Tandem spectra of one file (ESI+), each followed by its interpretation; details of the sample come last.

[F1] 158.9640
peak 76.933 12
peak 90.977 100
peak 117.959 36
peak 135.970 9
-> Reads as inorganic or metal-containing ion. Retention time: 489 s.

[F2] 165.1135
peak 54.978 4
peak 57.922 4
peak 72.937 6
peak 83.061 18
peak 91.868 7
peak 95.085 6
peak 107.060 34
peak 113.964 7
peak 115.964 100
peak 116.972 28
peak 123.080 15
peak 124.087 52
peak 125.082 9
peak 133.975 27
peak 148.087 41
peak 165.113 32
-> Ion formula probably C8H13N4+. Retention time: 490 s.

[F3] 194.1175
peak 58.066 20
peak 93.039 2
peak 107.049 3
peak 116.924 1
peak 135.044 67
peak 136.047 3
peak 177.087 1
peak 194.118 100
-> [M]+ of C11H16NO2; best candidate, uncertain: (4-carboxyphenyl)methyl-trimethylazanium, C[N+](C)(C)Cc1ccc(C(=O)O)cc1. Retention time: 493 s.
Structure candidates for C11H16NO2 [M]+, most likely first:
  0.58 (4-carboxyphenyl)methyl-trimethylazanium, C[N+](C)(C)Cc1ccc(C(=O)O)cc1
  0.06 (3-carboxyphenyl)methyl-trimethylazanium, C[N+](C)(C)Cc1cccc(C(=O)O)c1
  0.36 not listed

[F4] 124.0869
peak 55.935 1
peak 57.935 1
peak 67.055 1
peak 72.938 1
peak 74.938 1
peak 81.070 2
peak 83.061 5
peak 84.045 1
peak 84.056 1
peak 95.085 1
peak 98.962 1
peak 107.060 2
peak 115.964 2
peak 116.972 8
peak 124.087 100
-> Ion formula C6H10N3+; adduct and structure open. Retention time: 493 s.

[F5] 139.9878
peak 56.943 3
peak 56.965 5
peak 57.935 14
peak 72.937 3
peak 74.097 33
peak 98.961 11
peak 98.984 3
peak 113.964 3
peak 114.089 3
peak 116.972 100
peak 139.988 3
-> Reads as inorganic or metal-containing ion. Retention time: 495 s.

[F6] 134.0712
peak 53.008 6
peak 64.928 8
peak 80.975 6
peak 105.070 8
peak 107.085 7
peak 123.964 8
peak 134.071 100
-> Ion formula probably C7H8N3+. A better scan would help confirm this. Retention time: 503 s.

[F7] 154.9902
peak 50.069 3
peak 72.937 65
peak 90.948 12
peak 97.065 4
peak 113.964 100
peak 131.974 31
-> Reads as inorganic or metal-containing ion. Retention time: 513 s.

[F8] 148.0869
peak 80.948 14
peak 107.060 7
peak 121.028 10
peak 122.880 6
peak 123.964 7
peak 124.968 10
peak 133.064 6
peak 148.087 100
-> Ion formula C8H10N3+; adduct and structure open. A better scan would help confirm this. Retention time: 523 s.

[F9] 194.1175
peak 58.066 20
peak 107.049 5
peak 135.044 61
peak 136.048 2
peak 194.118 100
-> Fragments: 135.044 C8H7O2+, 107.049 C7H7O+, 58.066 C3H8N+. [M]+ of C11H16NO2; best candidate, uncertain: (4-carboxyphenyl)methyl-trimethylazanium, C[N+](C)(C)Cc1ccc(C(=O)O)cc1. Retention time: 523 s.
Structure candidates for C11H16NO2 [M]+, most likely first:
  0.58 (4-carboxyphenyl)methyl-trimethylazanium, C[N+](C)(C)Cc1ccc(C(=O)O)cc1
  0.06 (3-carboxyphenyl)methyl-trimethylazanium, C[N+](C)(C)Cc1cccc(C(=O)O)c1
  0.36 not listed

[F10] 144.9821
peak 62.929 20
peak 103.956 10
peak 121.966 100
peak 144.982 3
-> Reads as inorganic or metal-containing ion. Retention time: 524 s.

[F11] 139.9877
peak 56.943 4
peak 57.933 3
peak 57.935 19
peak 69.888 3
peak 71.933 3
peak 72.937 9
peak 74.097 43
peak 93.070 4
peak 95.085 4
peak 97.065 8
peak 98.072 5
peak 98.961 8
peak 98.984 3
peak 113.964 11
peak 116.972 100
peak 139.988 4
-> Reads as inorganic or metal-containing ion. Retention time: 529 s.

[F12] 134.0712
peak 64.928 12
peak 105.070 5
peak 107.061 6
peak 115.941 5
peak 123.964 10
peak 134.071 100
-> Ion formula C7H8N3+; adduct and structure open. A better scan would help confirm this. Retention time: 534 s.

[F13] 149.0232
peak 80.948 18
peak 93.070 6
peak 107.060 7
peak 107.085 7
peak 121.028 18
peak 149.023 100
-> Ion formula C8H5O3+; adduct and structure open. Retention time: 535 s.

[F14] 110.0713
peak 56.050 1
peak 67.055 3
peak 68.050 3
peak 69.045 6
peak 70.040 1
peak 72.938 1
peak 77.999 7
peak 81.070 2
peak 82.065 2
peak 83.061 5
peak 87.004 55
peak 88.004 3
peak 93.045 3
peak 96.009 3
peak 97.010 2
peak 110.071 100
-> Ion C5H8N3+, likely [M+H]+ of C5H7N3; structure open. Retention time: 550 s.

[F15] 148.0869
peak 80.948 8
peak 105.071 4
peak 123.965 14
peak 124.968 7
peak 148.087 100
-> Ion formula probably C8H10N3+. A better scan would help confirm this. Retention time: 553 s.

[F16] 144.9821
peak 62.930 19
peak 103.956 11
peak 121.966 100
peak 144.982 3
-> Reads as inorganic or metal-containing ion. Retention time: 554 s.

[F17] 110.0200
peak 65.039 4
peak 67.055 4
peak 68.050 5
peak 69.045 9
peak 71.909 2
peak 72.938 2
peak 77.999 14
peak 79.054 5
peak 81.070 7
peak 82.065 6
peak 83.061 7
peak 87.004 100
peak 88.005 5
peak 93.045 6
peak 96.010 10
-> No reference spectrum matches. No confident formula. Retention time: 558 s.

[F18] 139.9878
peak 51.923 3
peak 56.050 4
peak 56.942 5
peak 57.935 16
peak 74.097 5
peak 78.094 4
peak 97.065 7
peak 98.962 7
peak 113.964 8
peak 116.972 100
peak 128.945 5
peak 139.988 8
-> Reads as inorganic or metal-containing ion. Retention time: 559 s.

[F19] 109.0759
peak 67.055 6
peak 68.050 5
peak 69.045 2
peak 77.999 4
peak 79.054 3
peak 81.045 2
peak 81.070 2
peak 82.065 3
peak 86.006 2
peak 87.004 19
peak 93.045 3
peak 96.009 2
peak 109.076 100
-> Assigned ions: 93.045 C5H5N2+, 68.050 C4H6N+, 67.055 C5H7+. Ion C6H9N2+, likely [M+H]+ of C6H8N2; structure open. Retention time: 561 s.

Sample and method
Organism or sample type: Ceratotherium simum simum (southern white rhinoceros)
Instrument: Q Exactive
Preparation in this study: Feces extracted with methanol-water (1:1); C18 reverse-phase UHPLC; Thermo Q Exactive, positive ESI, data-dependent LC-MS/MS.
Health: healthy
Sex: male
Extract: methanol-water (1:1)
Method: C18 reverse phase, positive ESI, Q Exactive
Material: feces
Dataset: SD Zoo - Rhino fecal samples 2019
MassIVE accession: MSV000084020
